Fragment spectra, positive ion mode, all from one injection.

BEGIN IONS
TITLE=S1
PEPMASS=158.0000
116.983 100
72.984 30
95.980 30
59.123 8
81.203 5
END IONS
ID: Ion formula probably C6H5ClNO2+. Much of the strong signal is not assigned to this ion. Observed at 360 s.

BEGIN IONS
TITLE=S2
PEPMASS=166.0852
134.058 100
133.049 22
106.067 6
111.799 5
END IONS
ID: Ion formula probably C9H12NO2+. Estimated probability 0.64. Observed at 727 s.
Peaks:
134.058 C8H8NO+ (CH4O lost)
Ranked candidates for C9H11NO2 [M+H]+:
Methyl 2-(methylamino)benzoate, CNc1ccccc1C(=O)OC: 0.35
none of these: 0.65

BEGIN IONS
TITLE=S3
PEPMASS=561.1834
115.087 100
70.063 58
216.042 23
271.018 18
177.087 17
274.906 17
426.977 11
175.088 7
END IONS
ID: Low-mass fragments fit 115.087 C5H11N2O+, 70.063 C4H8N+. Often a marker: 70.063 (proline immonium); isomers are possible. No formula scored well. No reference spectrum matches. Observed at 801 s.

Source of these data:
Organism or sample type: Streptomyces sp.
Instrument: 6530A Q-TOF LC/MS
Study: Mexican Actinobacterial Isolates
